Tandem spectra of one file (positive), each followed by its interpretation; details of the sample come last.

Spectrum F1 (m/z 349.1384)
strong (>30%): 86.0962 [C5H12N+] 116.0736 120.0803 [C8H10N+] 126.0551 [C6H8NO2+] 130.0656 [C9H8N+] 136.0747 [C8H10NO+] 144.0653 [C6H10NO3+] 144.0808 [C10H10N+] 146.0596 [C9H8NO+] 188.0702 [C11H10NO2+ (loss of C6H11NO4)] 229.0981 [C13H13N2O2+ (loss of C4H8O4)] 332.1143 [C17H18NO6+ (loss of NH3)]
medium (5-30%): 84.0458 110.0713 127.0860 [C6H11N2O+] 129.0695 [C10H9+] 129.1020 [C6H13N2O+] 136.0419 147.0611 156.0805 [C11H10N+ (loss of C6H11NO6)] 170.0573 [C8H10O4+•] 170.0955 [C12H12N+ (loss of C5H9NO6)] 183.0891 [C9H13NO3+•] 189.0862 [C7H13N2O4+ (loss of C10H8O2)] 201.1249 207.0895 [C11H13NO3+•] 207.1170 [C16H15+ (loss of CH6N2O6)] 217.0838
Assignment: Tentative composition C17H21N2O6+. Estimated probability 0.52. Eluted at 2.0 min.

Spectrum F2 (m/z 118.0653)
strong (>30%): 91.0550 [C7H7+ (loss of HCN)] 118.0648 [C8H8N+ (precursor)]
medium (5-30%): 77.0380 [C6H5+ (loss of C2H3N)] 89.0400 90.0474 92.0588
weak (<5%): 103.0546 115.0560
Assignment: The ion is C8H8N+. A better scan would help confirm this. Estimated probability 0.98. Eluted at 2.0 min.

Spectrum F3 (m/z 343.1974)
strong (>30%): 127.0867 [C6H11N2O+] 155.0815 [C7H11N2O2+ (loss of C8H16N2O3)]
medium (5-30%): 84.0830 86.0961 [C5H12N+] 116.0699 [C5H10NO2+] 128.0876 129.1015 [C6H13N2O+] 156.0832 173.0895 183.1138 [C9H15N2O2+ (loss of C6H12N2O3)] 183.1519 201.1211 211.1448 [C11H19N2O2+ (loss of C4H8N2O3)]
weak (<5%): 84.0416 102.0543 [C4H8NO2+] 110.0687 129.0695 [C10H9+] 157.0998 189.1205
Assignment: Tentative composition C15H27N4O5+. Estimated probability 0.83. Eluted at 2.0 min.
Ranked candidates for C15H26N4O5 [M+H]+: CC(C)CC(NC(=O)CNC(=O)C1CCCN1C(=O)CN)C(=O)O: 8% | CC(C)CC1NC(=O)CNC(=O)C(CCN)NC(=O)C(C)OC1=O (in silico): 5% | none of these: 87%

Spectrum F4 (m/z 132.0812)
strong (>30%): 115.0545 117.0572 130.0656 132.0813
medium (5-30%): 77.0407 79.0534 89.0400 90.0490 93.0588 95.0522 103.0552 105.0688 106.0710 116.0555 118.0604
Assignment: The ion is C9H10N+. A better scan would help confirm this. Eluted at 2.0 min.

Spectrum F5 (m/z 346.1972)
strong (>30%): 116.0701 [C5H10NO2+] 157.0974 [C7H13N2O2+ (loss of C8H15NO4)] 183.1126 [C9H15N2O2+ (loss of C6H13NO4)] 201.1227 [C9H17N2O3+ (loss of C6H11NO3)]
medium (5-30%): 84.0453 [C4H6NO+] 84.0809 [C5H10N+] 86.0977 88.0404 100.0767 101.0749 102.0567 118.0850 127.0868 [C6H11N2O+] 129.1036 132.0836 138.0922 [C8H12NO+] 146.0589 155.0847 [C12H11+ (loss of C3H17N3O6)] 155.1136 156.0845 156.1010 [C8H14NO2+ (loss of C7H14N2O4)] 159.0851 170.0557 [C6H8N3O3+ (loss of C9H20O3)] 171.0761 [C7H11N2O3+ (loss of C8H17NO3)] 173.1274 [C8H17N2O2+ (loss of C7H11NO4)] 184.1123 [C13H14N+ (loss of C2H14N2O6)] 188.0707 [C11H10NO2+ (loss of C4H18N2O4)] 189.0877 [C7H13N2O4+ (loss of C8H15NO2)]
Assignment: Tentatively Glu-Val-Val, CC(C)C(NC(=O)C(NC(=O)C(N)CCC(=O)O)C(C)C)C(=O)O or a related isomer (C15H27N3O6, [M+H]+). Estimated probability 0.50. Eluted at 2.0 min.
Ranked candidates for C15H27N3O6 [M+H]+: Glu-Val-Val, CC(C)C(NC(=O)C(NC(=O)C(N)CCC(=O)O)C(C)C)C(=O)O: 10% | none of these: 90%

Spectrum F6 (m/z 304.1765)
strong (>30%): 217.1338 [C13H17N2O+ (loss of C2H5N3O)] 245.1288 [C14H17N2O2+ (loss of CH5N3)]
medium (5-30%): 86.0598 [C4H8NO+] 86.0973 [C5H12N+] 91.0552 98.0607 [C5H8NO+] 104.0537 120.0823 129.1039 150.0594 172.1115 [C12H14N+ (loss of C3H8N4O2)] 175.0861 [C10H11N2O+ (loss of C5H11N3O)] 200.1077 [C13H14NO+ (loss of C2H8N4O)] 218.1381 246.1319 304.1781 [C15H22N5O2+ (precursor)]
weak (<5%): 201.1093 287.1527
Assignment: Likely N=C(N)NCCCC1NC(=O)C(Cc2ccccc2)NC1=O or a close isomer (C15H21N5O2, [M+H]+). Class: Carboxylic acids and derivatives. Estimated probability 0.73. Eluted at 2.0 min.
Ranked candidates for C15H21N5O2 [M+H]+: N=C(N)NCCCC1NC(=O)C(Cc2ccccc2)NC1=O: 73% | none of these: 27%

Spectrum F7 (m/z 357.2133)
strong (>30%): 86.0975 131.1182 [C6H15N2O+]
medium (5-30%): 84.0820 110.0707 [C5H8N3+] 116.0706 [C5H10NO2+] 117.0750 126.0960 129.1020 [C6H13N2O+] 130.0387 143.1209 151.0816 152.0567 155.1157 157.1066 178.0714 [C6H12NO5+ (loss of C10H17N3)] 181.1031 182.1174 [C10H16NO2+ (loss of C6H13N3O3)] 183.1155 188.0686 208.1044 209.0948 [C13H11N3+•] 211.0544 214.1181 [C9H16N3O3+ (loss of C7H13NO2)] 225.0785 225.1291 227.1039 [C10H15N2O4+ (loss of C6H14N2O)] 242.1481 245.0737
Assignment: Ion C16H29N4O5+, likely [M+H]+ of C16H28N4O5; structure open. Class: Carboxylic acids and derivatives. A better scan would help confirm this. Estimated probability 0.93. Eluted at 2.1 min.

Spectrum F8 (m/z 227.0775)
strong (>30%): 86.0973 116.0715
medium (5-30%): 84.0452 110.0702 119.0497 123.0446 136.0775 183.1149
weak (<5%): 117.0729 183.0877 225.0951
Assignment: Low-mass fragments fit 116.0715 C5H10NO2+, 84.0452 C4H6NO+. No confident formula. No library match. Eluted at 2.1 min.

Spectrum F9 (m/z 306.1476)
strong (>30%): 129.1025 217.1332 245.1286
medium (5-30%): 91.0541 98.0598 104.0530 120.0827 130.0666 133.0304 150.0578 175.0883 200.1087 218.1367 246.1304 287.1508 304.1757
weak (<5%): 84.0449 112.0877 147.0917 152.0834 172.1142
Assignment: Tentative composition C12H24N3O4S+. A better scan would help confirm this. Eluted at 2.1 min.

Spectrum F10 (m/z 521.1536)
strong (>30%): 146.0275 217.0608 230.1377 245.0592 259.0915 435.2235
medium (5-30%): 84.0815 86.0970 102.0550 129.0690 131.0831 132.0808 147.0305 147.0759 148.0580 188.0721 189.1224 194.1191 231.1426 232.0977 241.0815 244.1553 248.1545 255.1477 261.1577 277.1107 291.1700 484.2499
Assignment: Low-mass fragments fit 147.0759 C5H11N2O3+, 132.0808 C9H10N+, 129.0690 C10H9+, 102.0550 C4H8NO2+, 86.0970 C5H12N+, 84.0815 C5H10N+. Commonly read as 86.0970 (leucine or isoleucine immonium), though other structures fit. No confident formula. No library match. Eluted at 2.1 min.

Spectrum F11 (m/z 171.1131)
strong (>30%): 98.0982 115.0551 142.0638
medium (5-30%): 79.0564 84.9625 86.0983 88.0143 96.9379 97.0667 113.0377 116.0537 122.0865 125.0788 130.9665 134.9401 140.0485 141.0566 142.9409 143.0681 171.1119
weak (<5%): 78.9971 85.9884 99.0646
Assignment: Tentative composition C8H15N2O2+. Some main peaks are unassigned, so the spectrum may be mixed. Eluted at 2.1 min.

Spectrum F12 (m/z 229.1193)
strong (>30%): 86.0971 [C5H12N+ (loss of C5H5NO4)] 116.0713 [C5H10NO2+ (loss of C5H7NO2)]
medium (5-30%): 84.0452 [C4H6NO+ (loss of C6H11NO3)] 84.0819 87.0997 110.0707 138.0898 183.1127 [C9H15N2O2+ (loss of CH2O2)]
Assignment: Ion C10H17N2O4+, likely [M+H]+ of C10H16N2O4; structure open. Class: Carboxylic acids and derivatives. Estimated probability 0.76. Eluted at 2.2 min.

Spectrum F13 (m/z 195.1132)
strong (>30%): 98.0609 [C5H8NO+ (loss of C5H7NO)] 135.0448 [C8H7O2+ (loss of C2H8N2)] 195.1139 [C10H15N2O2+ (precursor)]
medium (5-30%): 84.0824 91.0560 99.0631 103.0533 [C8H7+ (loss of C2H8N2O2)] 104.0582 107.0505 120.0828 130.0880 179.0771
weak (<5%): 80.0474 108.0554 152.0830
Assignment: The ion is C10H15N2O2+. A better scan would help confirm this. Estimated probability 0.96. Eluted at 2.2 min.

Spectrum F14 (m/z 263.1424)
strong (>30%): 86.0973 [C5H12N+ (loss of C6H11NO3S)]
medium (5-30%): 84.0462 84.0812 [C5H10N+ (loss of C6H13NO3S)] 104.0547 120.0806 [C8H10N+ (loss of C3H13NO3S)] 129.1020 [C6H13N2O+ (loss of C5H10O2S)] 130.0615 130.0874 133.0313 [C5H9O2S+ (loss of C6H14N2O)] 147.1134 [C6H15N2O2+ (loss of C5H8OS)] 150.0613 157.1326 [C8H17N2O+ (loss of C3H6O2S)] 167.0826 168.0837 188.0841 195.0759 244.1638
weak (<5%): 85.0854 87.1005 93.0439 [C5H5N2+ (loss of C6H18O3S)] 110.0726 112.0403 [C5H6NO2+ (loss of C6H17NOS)] 140.0800 245.1669
Assignment: Tentatively Leu-met, CSCCC(NC(=O)C(N)CC(C)C)C(=O)O or a related isomer (C11H22N2O3S, [M+H]+). Class: Carboxylic acids and derivatives. Estimated probability 0.58. Eluted at 2.2 min.

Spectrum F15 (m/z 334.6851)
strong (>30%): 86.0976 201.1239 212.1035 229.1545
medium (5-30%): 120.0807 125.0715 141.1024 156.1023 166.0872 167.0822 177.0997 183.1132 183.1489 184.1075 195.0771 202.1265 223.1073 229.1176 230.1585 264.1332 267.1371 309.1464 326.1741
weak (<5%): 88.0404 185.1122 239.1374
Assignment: Low-mass fragments fit 125.0715 C6H9N2O+, 120.0807 C8H10N+. No confident formula. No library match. Eluted at 2.6 min.

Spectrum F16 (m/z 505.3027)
strong (>30%): 136.0761 [C8H10NO+] 229.1541 [C11H21N2O3+]
medium (5-30%): 84.0819 86.0976 110.0707 [C5H8N3+] 115.0877 116.0712 [C5H10NO2+] 120.0808 [C8H10N+] 129.1046 229.1021 [C18H13+] 230.1197 230.1581 249.1591 [C14H21N2O2+] 277.1541 [C15H21N2O3+]
weak (<5%): 173.1281 [C8H17N2O2+] 183.1484 [C10H19N2O+] 211.1458 215.1363
Assignment: Tentatively CCC(C)C(NC(=O)C1CCCN1C(=O)C(NC(=O)C(N)Cc1ccc(O)cc1)C(C)CC)C(=O)O or a related isomer (C26H40N4O6, [M+H]+). Estimated probability 0.52. Eluted at 2.7 min.
Ranked candidates for C26H40N4O6 [M+H]+: CCC(C)C(NC(=O)C1CCCN1C(=O)C(NC(=O)C(N)Cc1ccc(O)cc1)C(C)CC)C(=O)O: 38% | CCC(C)C(NC(=O)C1CCCN1C(=O)C(CC(C)C)NC(=O)C(N)Cc1ccc(O)cc1)C(=O)O (in silico): 3% | CCC(C)C(NC(=O)C(N)Cc1ccc(O)cc1)C(=O)N1CCCC1C(=O)NC(CC(C)C)C(=O)O (in silico): 3% | none of these: 56%

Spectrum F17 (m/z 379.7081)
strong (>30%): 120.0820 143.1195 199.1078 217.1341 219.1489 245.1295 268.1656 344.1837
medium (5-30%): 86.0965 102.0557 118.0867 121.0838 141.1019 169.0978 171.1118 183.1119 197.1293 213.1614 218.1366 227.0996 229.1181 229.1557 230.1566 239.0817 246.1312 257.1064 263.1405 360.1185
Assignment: Low-mass fragments fit 118.0867 C5H12NO2+, 102.0557 C4H8NO2+, 86.0965 C5H12N+. Commonly read as 86.0965 (leucine or isoleucine immonium), though other structures fit. No confident formula. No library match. Eluted at 2.8 min.

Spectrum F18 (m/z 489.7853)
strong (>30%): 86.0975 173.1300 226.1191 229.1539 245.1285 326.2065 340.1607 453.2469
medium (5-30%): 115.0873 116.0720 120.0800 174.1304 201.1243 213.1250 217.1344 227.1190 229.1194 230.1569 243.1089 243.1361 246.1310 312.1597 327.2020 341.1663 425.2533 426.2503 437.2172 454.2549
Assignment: Low-mass fragments fit 120.0800 C8H10N+, 115.0873 C5H11N2O+. Commonly read as 120.0800 (phenylalanine immonium), though other structures fit. No confident formula. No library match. Eluted at 2.8 min.

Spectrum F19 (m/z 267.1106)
strong (>30%): 86.0974 [C5H12N+ (loss of C6H3N3O4)] 127.0868 [C6H11N2O+ (loss of C5H4N2O3)]
medium (5-30%): 84.0813 [C5H10N+ (loss of C6H5N3O4)] 95.0750 109.0714 120.0813 [C8H10N+ (loss of C3H5N3O4)] 128.0901 137.0458 [C5H5N4O+ (loss of C6H10O3)] 137.0760 155.0826 156.0864 168.0728 172.1075 177.0259 178.0286 206.0375 217.1354 222.0590 227.0318 250.1303
weak (<5%): 87.0105 91.0579 124.0058 139.0087 172.0282 194.0978 199.1314 250.0779
Assignment: Ion C11H15N4O4+, likely [M+H]+ of C11H14N4O4; structure open. A better scan would help confirm this. Estimated probability 0.72. Eluted at 2.8 min.

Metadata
Organism: Parabacteroides merdae
Mass spectrometer: maXis
Run details: extract: methanol; strain: Parabacteroides merdae CL03T12C32; time: 72 h anaerobic incubation; medium: reinforced clostridial medium with bile salts; method: polar C18 reverse phase, positive ESI, maXis Q-ToF; material: bacterial culture
Dataset: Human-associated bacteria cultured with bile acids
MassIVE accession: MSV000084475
